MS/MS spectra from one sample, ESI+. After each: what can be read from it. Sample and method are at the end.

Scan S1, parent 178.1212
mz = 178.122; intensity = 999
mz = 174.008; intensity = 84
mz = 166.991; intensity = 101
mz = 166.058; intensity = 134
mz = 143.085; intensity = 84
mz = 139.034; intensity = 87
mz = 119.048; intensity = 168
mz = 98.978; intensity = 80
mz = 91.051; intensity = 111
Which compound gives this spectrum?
Tentative composition C11H16NO+. RT 391 s.

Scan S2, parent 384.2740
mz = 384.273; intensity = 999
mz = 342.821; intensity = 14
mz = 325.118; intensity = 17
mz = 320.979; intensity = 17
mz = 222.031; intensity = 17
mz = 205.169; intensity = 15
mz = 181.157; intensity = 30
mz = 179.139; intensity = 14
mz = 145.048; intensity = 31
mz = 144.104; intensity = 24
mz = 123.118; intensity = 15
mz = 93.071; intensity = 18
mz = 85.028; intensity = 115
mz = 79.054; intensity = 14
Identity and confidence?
Tentative composition C21H38NO5+. RT 388 s.

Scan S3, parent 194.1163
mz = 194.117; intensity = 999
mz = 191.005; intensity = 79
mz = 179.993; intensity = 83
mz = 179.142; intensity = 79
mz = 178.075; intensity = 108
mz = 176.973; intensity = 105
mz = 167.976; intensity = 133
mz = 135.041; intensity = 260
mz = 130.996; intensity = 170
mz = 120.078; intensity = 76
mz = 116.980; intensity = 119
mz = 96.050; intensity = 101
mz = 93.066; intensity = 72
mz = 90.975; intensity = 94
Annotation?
Tentative composition C11H16NO2+. A better scan would help confirm this. RT 392 s.

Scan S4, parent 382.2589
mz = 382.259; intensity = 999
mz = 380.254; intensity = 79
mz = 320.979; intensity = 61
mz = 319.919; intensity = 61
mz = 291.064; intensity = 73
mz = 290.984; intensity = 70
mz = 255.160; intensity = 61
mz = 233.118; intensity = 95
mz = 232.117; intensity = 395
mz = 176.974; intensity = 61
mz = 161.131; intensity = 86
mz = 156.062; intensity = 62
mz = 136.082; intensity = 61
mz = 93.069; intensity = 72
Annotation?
Tentative composition C21H36NO5+. A better scan would help confirm this. RT 383 s.

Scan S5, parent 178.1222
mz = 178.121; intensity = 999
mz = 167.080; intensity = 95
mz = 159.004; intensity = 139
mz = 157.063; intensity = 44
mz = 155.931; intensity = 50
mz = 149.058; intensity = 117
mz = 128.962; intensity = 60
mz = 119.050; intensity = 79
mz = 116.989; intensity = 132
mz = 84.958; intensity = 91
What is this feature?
Tentative composition C11H16NO+. RT 370 s.

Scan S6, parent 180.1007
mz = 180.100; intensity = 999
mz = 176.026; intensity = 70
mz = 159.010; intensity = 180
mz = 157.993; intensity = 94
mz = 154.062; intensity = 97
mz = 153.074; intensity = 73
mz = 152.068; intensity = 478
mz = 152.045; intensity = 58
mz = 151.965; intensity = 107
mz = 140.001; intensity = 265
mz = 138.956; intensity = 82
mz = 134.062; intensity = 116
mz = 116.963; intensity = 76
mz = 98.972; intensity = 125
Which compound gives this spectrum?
The ion is C10H14NO2+. A better scan would help confirm this. RT 366 s.

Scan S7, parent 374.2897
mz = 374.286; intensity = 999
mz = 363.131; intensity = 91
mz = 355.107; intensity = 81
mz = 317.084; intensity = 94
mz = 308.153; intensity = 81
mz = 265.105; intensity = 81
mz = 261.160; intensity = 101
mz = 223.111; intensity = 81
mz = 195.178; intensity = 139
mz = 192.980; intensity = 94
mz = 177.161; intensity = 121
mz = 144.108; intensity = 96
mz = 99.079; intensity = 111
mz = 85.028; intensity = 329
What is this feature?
Small ions: 85.028 C4H5O2+. RT 377 s.

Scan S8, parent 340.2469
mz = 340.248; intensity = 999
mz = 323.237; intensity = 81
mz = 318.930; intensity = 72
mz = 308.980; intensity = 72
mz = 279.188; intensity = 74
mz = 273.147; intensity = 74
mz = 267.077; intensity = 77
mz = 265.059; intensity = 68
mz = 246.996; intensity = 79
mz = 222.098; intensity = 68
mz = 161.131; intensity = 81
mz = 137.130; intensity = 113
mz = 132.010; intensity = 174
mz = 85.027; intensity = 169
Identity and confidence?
Tentative composition C19H34NO4+. RT 392 s.

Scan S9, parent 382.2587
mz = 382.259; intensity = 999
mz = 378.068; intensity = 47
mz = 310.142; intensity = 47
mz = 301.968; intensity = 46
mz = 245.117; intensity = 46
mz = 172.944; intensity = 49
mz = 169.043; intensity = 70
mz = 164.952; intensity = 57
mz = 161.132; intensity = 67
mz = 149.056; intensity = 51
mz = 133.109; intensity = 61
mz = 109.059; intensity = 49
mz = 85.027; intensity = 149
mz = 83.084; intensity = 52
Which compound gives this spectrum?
Tentative composition C21H36NO5+. RT 364 s.

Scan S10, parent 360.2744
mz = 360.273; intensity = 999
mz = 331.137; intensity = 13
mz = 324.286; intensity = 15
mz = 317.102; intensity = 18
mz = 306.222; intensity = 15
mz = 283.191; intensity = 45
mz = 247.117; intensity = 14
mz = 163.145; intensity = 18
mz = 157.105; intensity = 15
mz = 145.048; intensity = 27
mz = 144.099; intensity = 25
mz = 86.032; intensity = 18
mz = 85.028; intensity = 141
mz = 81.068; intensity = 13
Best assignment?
Tentative composition C19H38NO5+. RT 382 s.

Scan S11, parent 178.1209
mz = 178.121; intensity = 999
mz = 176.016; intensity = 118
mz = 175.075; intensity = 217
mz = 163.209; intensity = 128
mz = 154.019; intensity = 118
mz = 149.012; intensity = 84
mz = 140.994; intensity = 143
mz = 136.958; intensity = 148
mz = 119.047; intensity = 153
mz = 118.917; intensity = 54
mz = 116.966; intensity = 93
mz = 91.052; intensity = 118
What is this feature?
Tentative composition C11H16NO+. A better scan would help confirm this. RT 380 s.

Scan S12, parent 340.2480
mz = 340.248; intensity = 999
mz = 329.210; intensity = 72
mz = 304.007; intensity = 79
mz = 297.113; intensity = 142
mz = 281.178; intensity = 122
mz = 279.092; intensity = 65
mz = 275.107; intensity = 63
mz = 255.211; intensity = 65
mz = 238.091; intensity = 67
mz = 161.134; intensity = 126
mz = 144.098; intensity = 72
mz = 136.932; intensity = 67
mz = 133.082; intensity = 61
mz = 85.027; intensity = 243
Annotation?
Tentative composition C19H34NO4+. RT 380 s.

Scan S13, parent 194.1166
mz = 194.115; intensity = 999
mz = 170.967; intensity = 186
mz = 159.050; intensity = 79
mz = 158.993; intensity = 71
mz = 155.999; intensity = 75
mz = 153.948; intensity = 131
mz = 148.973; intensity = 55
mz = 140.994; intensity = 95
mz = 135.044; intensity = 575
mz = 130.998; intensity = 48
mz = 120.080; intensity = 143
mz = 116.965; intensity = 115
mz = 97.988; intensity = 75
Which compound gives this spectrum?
Ion C11H16NO2+, likely [M+H]+ of C11H15NO2; structure open. RT 367 s.

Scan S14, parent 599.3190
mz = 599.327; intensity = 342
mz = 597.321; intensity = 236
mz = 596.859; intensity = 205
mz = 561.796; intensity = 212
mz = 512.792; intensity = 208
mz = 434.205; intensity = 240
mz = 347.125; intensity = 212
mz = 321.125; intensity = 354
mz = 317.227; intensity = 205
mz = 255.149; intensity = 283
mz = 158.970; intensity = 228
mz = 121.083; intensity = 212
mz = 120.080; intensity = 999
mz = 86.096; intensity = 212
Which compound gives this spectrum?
Small ions: 120.080 C8H10N+, 86.096 C5H12N+. RT 393 s.

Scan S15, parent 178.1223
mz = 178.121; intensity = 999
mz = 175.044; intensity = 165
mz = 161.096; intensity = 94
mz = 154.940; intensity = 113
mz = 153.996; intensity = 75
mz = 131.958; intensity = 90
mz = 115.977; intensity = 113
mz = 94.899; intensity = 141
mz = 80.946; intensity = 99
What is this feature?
Tentative composition C11H16NO+. RT 392 s.

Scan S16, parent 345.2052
mz = 345.206; intensity = 999; assignment = C21H29O4+ (precursor)
mz = 330.174; intensity = 30
mz = 281.186; intensity = 41; assignment = C20H25O+ (CH2O2 + H2O lost)
mz = 272.202; intensity = 56
mz = 263.085; intensity = 42
mz = 213.164; intensity = 47
mz = 189.129; intensity = 65
mz = 159.108; intensity = 39
mz = 131.084; intensity = 54; assignment = C10H11+
mz = 123.078; intensity = 62
mz = 110.069; intensity = 44
mz = 109.065; intensity = 231; assignment = C7H9O+
mz = 97.064; intensity = 325; assignment = C6H9O+
mz = 88.042; intensity = 43
Annotation?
Ion C21H29O4+, likely [M+H]+ of C21H28O4; structure open. RT 385 s.
Chance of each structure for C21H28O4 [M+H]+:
CC12CCC(=O)C=C1CCC1C2CCC2(C)C1CC1OCC(=O)C12O (9%)
CC(=O)OC1C(=O)CC2C3CCC4=CC(=O)CCC4(C)C3CCC12C (9%)
CC(=O)C1(O)CC(=O)C2C3CCC4=CC(=O)CCC4(C)C3CCC21C (6%)
CC(=O)OC1CCC2C3CCC4=CC(=O)CCC4(C)C3CCC12C=O (4%)
CC(=O)OCC12CCC3C(CCC4=CC(=O)CCC43C)C1CCC2=O (4%)
something else (68%)

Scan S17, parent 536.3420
mz = 536.341; intensity = 999; assignment = C30H50NO5S+ (precursor)
mz = 533.241; intensity = 107
mz = 520.026; intensity = 118
mz = 519.315; intensity = 81
mz = 518.337; intensity = 96
mz = 423.254; intensity = 87; assignment = C24H39O4S+ (C6H11NO lost)
mz = 416.330; intensity = 112; assignment = C27H46NS+ (C3H4O5 lost)
mz = 415.320; intensity = 161
mz = 398.302; intensity = 94; assignment = C26H40NO2+ (C4H10O3S lost)
mz = 397.309; intensity = 297
mz = 379.313; intensity = 116
mz = 378.182; intensity = 81
mz = 161.092; intensity = 100
mz = 122.027; intensity = 90; assignment = C3H8NO2S+
What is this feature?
Tentative composition C30H50NO5S+. A better scan would help confirm this. RT 379 s.

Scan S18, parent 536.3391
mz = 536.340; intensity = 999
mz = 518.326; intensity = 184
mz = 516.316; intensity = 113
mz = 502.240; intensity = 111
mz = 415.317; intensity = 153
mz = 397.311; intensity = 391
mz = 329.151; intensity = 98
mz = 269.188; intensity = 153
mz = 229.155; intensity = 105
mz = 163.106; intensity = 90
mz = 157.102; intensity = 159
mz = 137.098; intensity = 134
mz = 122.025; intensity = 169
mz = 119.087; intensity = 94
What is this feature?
Tentative composition C30H50NO5S+. RT 389 s.

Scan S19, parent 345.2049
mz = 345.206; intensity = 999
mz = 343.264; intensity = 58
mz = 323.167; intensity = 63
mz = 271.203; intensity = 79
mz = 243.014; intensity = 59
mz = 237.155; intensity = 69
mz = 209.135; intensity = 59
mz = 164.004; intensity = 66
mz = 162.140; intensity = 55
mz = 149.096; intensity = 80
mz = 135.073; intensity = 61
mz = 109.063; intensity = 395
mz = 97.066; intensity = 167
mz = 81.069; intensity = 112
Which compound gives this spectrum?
The ion is C21H29O4+. RT 387 s.

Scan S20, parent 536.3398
mz = 536.339; intensity = 999
mz = 534.337; intensity = 47
mz = 519.336; intensity = 132
mz = 518.328; intensity = 610; assignment = C30H48NO4S+ (H2O lost)
mz = 511.519; intensity = 45
mz = 500.323; intensity = 138
mz = 411.268; intensity = 60; assignment = C27H39OS+ (C3H11NO4 lost)
mz = 397.309; intensity = 53
mz = 379.298; intensity = 125
mz = 269.189; intensity = 91; assignment = C19H25O+
mz = 267.173; intensity = 42; assignment = C19H23O+
mz = 251.181; intensity = 47; assignment = C16H27S+
mz = 199.147; intensity = 65; assignment = C15H19+
mz = 184.072; intensity = 44
Best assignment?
Tentative composition C30H50NO5S+. RT 394 s.

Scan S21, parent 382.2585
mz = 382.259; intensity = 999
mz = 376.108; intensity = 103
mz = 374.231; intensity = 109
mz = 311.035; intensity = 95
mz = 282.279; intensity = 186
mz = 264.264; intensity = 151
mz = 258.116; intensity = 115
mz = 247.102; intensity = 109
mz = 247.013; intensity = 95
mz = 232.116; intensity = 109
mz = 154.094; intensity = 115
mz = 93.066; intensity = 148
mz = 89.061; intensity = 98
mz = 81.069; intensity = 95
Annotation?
Tentative composition C21H36NO5+. RT 366 s.

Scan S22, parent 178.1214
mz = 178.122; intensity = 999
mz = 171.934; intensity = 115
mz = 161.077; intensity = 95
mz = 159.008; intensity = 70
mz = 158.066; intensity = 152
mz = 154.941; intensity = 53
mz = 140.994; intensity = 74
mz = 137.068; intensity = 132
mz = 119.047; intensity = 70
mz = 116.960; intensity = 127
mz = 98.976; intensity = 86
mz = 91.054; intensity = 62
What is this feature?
The ion is C11H16NO+. A better scan would help confirm this. RT 369 s.

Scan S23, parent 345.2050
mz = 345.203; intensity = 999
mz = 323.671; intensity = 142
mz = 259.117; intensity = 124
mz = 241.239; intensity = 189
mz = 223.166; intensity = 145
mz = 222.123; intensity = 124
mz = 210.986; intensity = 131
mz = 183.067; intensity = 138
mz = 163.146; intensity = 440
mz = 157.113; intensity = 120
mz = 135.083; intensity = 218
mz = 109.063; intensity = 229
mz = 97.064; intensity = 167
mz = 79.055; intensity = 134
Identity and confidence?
Ion C21H29O4+, likely [M+H]+ of C21H28O4; structure open. Much of the strong signal is not assigned to this ion. RT 389 s.

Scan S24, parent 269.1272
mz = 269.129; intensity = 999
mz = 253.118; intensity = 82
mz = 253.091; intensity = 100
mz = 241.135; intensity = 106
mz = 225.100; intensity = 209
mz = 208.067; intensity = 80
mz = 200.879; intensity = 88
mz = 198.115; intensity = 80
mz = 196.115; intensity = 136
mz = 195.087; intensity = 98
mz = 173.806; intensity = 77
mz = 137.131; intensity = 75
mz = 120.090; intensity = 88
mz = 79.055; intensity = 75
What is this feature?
Ion C16H17N2O2+, likely [M+H]+ of C16H16N2O2; structure open. RT 388 s.

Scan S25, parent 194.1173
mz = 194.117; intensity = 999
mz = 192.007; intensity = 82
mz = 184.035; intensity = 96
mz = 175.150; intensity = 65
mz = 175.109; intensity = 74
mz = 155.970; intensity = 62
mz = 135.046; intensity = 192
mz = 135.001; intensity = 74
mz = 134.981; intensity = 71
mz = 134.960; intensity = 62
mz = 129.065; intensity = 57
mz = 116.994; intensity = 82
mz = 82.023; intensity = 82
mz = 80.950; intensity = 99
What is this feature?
Tentative composition C11H16NO2+. A better scan would help confirm this. RT 379 s.

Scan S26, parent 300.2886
mz = 300.288; intensity = 999; assignment = C18H38NO2+ (precursor)
mz = 286.989; intensity = 23
mz = 282.278; intensity = 346; assignment = C18H36NO+ (H2O lost)
mz = 282.203; intensity = 21
mz = 265.272; intensity = 24
mz = 264.267; intensity = 216; assignment = C18H34N+ (2 H2O lost)
mz = 240.140; intensity = 19
mz = 237.117; intensity = 18
mz = 209.135; intensity = 22
mz = 135.123; intensity = 21
mz = 122.027; intensity = 41
mz = 95.084; intensity = 35; assignment = C7H11+
mz = 81.068; intensity = 29
mz = 76.991; intensity = 18
Best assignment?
Ion C18H38NO2+, likely [M+H]+ of C18H37NO2; structure open. RT 374 s.

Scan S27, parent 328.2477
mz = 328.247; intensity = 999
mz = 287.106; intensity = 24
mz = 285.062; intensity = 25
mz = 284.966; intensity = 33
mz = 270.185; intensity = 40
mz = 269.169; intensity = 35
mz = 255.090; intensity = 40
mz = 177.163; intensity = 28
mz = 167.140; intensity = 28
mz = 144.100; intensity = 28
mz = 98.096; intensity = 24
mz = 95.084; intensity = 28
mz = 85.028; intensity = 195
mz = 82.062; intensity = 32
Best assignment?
Ion C18H34NO4+, likely [M+H]+ of C18H33NO4; structure open. RT 382 s.

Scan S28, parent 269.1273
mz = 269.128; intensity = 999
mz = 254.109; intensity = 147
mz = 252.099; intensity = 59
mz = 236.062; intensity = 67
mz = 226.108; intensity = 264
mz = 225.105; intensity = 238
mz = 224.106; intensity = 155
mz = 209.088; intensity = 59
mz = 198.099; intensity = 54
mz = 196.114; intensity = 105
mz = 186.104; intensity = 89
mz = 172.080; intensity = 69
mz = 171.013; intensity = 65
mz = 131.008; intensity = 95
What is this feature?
Ion C16H17N2O2+, likely [M+H]+ of C16H16N2O2; structure open. RT 377 s.

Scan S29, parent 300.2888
mz = 300.289; intensity = 999; assignment = C18H38NO2+ (precursor)
mz = 283.282; intensity = 129
mz = 282.278; intensity = 477; assignment = C18H36NO+ (H2O lost)
mz = 265.271; intensity = 103
mz = 264.268; intensity = 354; assignment = C18H34N+ (2 H2O lost)
mz = 247.246; intensity = 11
mz = 130.050; intensity = 12
mz = 123.118; intensity = 13
mz = 109.101; intensity = 18
mz = 95.086; intensity = 12
mz = 83.086; intensity = 13
What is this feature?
Tentative composition C18H38NO2+. A better scan would help confirm this. RT 372 s.

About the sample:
Organism or sample type: Mus musculus
Instrument: maXis
Sample metadata: health: autism spectrum disorder model
Dataset: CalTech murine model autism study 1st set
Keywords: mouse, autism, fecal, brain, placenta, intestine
